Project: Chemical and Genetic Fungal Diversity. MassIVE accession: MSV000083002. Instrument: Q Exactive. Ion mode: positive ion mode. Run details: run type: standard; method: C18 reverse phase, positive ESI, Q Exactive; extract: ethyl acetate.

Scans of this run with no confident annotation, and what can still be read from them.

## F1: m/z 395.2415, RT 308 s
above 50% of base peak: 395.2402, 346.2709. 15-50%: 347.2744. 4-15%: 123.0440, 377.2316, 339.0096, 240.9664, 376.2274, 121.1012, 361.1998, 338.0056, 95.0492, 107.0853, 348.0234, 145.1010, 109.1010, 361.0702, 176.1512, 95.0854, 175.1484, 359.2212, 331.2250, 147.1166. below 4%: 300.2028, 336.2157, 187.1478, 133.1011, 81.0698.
Tentative composition C22H35O6+. A better scan would help confirm this.

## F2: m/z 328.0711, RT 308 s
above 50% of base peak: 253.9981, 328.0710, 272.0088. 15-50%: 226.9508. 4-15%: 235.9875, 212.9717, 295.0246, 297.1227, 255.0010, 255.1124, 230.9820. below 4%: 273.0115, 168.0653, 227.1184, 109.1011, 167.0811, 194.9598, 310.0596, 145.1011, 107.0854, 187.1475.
Likely iron adduct ion: FeC12H20N2O5+. Estimated probability 0.50.

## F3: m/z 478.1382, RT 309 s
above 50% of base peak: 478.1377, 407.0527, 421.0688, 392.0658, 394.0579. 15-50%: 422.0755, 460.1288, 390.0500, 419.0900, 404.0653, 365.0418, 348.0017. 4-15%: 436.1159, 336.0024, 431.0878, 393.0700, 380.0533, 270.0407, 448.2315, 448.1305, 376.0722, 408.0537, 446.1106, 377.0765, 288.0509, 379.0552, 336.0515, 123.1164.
Precursor loses H2O to 460.1288, C4H8 to 422.0755. Small ions: 123.1164 C9H15+. No confident formula. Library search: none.

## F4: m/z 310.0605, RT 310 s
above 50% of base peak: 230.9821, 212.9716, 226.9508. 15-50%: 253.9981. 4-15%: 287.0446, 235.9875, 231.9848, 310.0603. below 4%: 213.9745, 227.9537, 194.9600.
Reads as inorganic or metal-containing ion. Estimated probability 0.80.

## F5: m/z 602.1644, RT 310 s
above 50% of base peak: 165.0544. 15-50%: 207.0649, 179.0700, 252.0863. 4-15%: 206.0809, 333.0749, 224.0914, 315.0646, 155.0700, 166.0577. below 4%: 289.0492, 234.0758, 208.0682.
Small ions: 155.0700 C8H11O3+. No confident formula. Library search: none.

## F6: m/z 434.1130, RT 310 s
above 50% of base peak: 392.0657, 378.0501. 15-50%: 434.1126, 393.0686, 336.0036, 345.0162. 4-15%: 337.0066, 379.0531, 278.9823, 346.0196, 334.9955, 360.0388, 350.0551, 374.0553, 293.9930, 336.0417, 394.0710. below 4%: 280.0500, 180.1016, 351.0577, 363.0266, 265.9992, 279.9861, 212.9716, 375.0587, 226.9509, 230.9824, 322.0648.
Precursor loses C3H6 to 392.0657, C4H8 to 378.0501. No confident formula. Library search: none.

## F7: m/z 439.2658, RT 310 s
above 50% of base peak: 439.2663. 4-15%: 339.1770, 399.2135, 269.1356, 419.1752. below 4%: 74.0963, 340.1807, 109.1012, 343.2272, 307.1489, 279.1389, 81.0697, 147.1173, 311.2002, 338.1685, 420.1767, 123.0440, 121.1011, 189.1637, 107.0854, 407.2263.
Small ions: 147.1173 C11H15+, 123.0440 C7H7O2+, 121.1011 C9H13+, 109.1012 C8H13+, 81.0697 C6H9+, 74.0963 C4H12N+. No confident formula. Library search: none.

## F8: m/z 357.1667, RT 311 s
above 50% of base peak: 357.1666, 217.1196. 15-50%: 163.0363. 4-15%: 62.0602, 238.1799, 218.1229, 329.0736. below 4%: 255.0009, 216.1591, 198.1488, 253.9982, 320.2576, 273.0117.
Likely formula C19H26O5 ([M+Na]+, ion C19H26NaO5+). Estimated probability 0.88.
Assigned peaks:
- 163.0363 C7H8NaO3+ (loss of C12H18O2)
- 217.1196 C12H18NaO2+ (loss of C7H8O3)
- 357.1666 C19H26NaO5+ precursor

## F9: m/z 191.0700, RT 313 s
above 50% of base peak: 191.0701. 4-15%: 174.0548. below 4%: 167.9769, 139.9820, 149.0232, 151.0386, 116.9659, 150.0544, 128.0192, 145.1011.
Composition C11H11O3+; not identified further. A better scan would help confirm this.

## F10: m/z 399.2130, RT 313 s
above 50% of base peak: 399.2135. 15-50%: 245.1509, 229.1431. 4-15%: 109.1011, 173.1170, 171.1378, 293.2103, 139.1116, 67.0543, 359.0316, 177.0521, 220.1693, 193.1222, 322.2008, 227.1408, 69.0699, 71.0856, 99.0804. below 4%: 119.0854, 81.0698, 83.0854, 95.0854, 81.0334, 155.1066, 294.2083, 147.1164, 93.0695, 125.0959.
Likely formula C22H32O5 ([M+Na]+, ion C22H32NaO5+). A better scan would help confirm this. Estimated probability 0.85.
Assigned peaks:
- 67.0543 C5H7+
- 69.0699 C5H9+
- 71.0856 C5H11+
- 81.0334 C5H5O+
- 81.0698 C6H9+
- 83.0854 C6H11+
- 93.0695 C7H9+
- 95.0854 C7H11+
- 99.0804 C6H11O+
- 109.1011 C8H13+
- 119.0854 C9H11+
- 125.0959 C8H13O+
- 139.1116 C9H15O+
- 147.1164 C11H15+
- 155.1066 C9H15O2+
- 171.1378 C10H19O2+
- 173.1170 C9H17O3+
- 177.0521 C8H10NaO3+
- 193.1222 C12H17O2+
- 227.1408 C14H20NaO+ (loss of C8H12O4)
- 229.1431 C12H21O4+ (loss of C10H11NaO)
- 245.1509 C14H22NaO2+ (loss of C8H10O3)
- 293.2103 C18H29O3+ (loss of C4H3NaO2)
- 399.2135 C22H32NaO5+ precursor

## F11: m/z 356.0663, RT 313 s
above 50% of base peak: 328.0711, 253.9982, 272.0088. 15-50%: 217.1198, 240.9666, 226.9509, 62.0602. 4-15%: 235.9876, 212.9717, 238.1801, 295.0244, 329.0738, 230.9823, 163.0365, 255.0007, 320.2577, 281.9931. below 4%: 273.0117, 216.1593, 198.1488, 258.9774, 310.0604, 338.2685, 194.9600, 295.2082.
Precursor loses CO to 328.0711. Small ions: 62.0602 C2H8NO+. No confident formula. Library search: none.

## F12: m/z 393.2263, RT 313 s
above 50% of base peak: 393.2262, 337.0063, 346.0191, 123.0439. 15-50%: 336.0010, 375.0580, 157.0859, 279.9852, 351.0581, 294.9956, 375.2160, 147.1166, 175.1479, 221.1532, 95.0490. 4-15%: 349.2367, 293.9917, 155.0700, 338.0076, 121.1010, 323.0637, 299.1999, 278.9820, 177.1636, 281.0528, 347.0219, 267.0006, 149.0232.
Composition C22H33O6+; not identified further. A better scan would help confirm this.

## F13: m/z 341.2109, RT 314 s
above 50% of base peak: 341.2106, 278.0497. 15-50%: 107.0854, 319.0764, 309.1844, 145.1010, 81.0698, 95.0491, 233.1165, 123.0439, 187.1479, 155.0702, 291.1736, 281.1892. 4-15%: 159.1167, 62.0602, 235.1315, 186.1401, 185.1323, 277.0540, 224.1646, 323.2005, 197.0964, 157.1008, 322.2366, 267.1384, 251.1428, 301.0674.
Composition C22H29O3+; not identified further. Estimated probability 1.00.
Assigned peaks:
- 81.0698 C6H9+
- 95.0491 C6H7O+
- 107.0854 C8H11+
- 123.0439 C7H7O2+
- 145.1010 C11H13+ (loss of C11H16O3)
- 155.0702 C8H11O3+ (loss of C14H18)
- 157.1008 C12H13+ (loss of C10H16O3)
- 159.1167 C12H15+ (loss of C10H14O3)
- 185.1323 C14H17+ (loss of C8H12O3)
- 186.1401 C14H18+•
- 187.1479 C14H19+ (loss of C8H10O3)
- 197.0964 C14H13O+ (loss of C8H16O2)
- 233.1165 C14H17O3+ (loss of C8H12)
- 251.1428 C18H19O+ (loss of C4H10O2)
- 267.1384 C18H19O2+ (loss of C4H10O)
- 281.1892 C20H25O+ (loss of C2H4O2)
- 291.1736 C21H23O+ (loss of CH6O2)
- 309.1844 C21H25O2+ (loss of CH4O)
- 323.2005 C22H27O2+ (loss of H2O)
- 341.2106 C22H29O3+ precursor

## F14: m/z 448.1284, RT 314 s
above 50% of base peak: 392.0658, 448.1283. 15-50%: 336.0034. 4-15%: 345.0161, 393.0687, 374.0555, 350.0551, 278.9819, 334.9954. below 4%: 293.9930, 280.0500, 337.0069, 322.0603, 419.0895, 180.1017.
Reads as metal adduct ion. Estimated probability 0.50.

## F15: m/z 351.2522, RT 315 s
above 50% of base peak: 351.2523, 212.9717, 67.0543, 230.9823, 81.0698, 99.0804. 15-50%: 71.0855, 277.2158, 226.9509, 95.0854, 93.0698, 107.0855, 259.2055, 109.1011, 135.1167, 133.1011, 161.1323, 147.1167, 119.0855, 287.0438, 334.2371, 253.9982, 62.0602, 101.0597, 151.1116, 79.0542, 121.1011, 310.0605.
Likely formula C21H34O4 ([M+H]+, ion C21H35O4+). Estimated probability 0.78.
Assigned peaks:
- 67.0543 C5H7+
- 71.0855 C5H11+
- 79.0542 C6H7+
- 81.0698 C6H9+
- 93.0698 C7H9+
- 95.0854 C7H11+
- 99.0804 C6H11O+
- 101.0597 C5H9O2+
- 107.0855 C8H11+
- 109.1011 C8H13+
- 119.0855 C9H11+
- 121.1011 C9H13+
- 133.1011 C10H13+
- 135.1167 C10H15+
- 147.1167 C11H15+
- 151.1116 C10H15O+
- 161.1323 C12H17+ (loss of C9H18O4)
- 259.2055 C18H27O+ (loss of C3H8O3)
- 277.2158 C18H29O2+ (loss of C3H6O2)
- 351.2523 C21H35O4+ precursor

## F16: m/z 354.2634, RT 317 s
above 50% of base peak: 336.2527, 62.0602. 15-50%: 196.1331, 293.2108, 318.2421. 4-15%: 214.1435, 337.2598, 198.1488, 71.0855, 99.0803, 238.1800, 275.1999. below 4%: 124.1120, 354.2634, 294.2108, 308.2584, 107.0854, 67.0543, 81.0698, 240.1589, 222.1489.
Tentatively the lipid NAE 18:3;O2 (C20H35NO4, [M+H]+). Estimated probability 0.79.
Assigned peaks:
- 62.0602 C2H8NO+
- 71.0855 C5H11+
- 99.0803 C6H11O+
- 196.1331 C11H18NO2+ (loss of C9H18O2)
- 198.1488 C11H20NO2+ (loss of C9H16O2)
- 214.1435 C11H20NO3+ (loss of C9H16O)
- 238.1800 C14H24NO2+ (loss of C6H12O2)
- 275.1999 C18H27O2+ (loss of C2H9NO2)
- 293.2108 C18H29O3+ (loss of C2H7NO)
- 318.2421 C20H32NO2+ (loss of 2 H2O)
- 336.2527 C20H34NO3+ (loss of H2O)
- 337.2598 C20H35NO3+•
- 354.2634 C20H36NO4+ precursor

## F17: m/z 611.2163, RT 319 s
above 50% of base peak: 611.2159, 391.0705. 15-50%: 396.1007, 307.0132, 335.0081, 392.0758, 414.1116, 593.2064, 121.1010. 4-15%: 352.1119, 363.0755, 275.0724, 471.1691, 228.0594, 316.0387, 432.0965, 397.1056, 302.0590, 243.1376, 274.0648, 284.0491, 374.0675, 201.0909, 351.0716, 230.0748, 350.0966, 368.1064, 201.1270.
Precursor loses H2O to 593.2064. Small ions: 121.1010 C9H13+. No confident formula. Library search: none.

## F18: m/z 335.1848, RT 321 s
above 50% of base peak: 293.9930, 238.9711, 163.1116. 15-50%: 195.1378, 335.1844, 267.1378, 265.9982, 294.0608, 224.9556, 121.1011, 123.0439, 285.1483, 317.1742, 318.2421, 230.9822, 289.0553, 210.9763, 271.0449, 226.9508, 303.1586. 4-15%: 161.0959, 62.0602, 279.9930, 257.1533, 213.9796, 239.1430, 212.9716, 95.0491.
Tentative composition C19H27O5+. A better scan would help confirm this. Some main peaks are unassigned, so the spectrum may be mixed.

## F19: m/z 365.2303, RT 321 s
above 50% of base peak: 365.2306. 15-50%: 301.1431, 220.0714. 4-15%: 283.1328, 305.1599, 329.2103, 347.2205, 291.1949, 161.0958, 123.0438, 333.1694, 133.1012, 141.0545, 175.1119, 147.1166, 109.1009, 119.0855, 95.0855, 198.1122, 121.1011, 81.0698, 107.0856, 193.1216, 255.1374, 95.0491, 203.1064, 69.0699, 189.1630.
Likely formula C21H32O5 ([M+H]+, ion C21H33O5+). A better scan would help confirm this. Estimated probability 0.78.
Assigned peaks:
- 69.0699 C5H9+
- 81.0698 C6H9+
- 95.0491 C6H7O+
- 95.0855 C7H11+
- 107.0856 C8H11+
- 109.1009 C8H13+
- 119.0855 C9H11+
- 121.1011 C9H13+
- 123.0438 C7H7O2+
- 133.1012 C10H13+
- 141.0545 C7H9O3+
- 147.1166 C11H15+
- 161.0958 C11H13O+
- 175.1119 C12H15O+ (loss of C9H18O4)
- 189.1630 C14H21+ (loss of C7H12O5)
- 193.1216 C12H17O2+ (loss of C9H16O3)
- 203.1064 C13H15O2+ (loss of C8H18O3)
- 291.1949 C18H27O3+ (loss of C3H6O2)
- 329.2103 C21H29O3+ (loss of 2 H2O)
- 347.2205 C21H31O4+ (loss of H2O)
- 365.2306 C21H33O5+ precursor
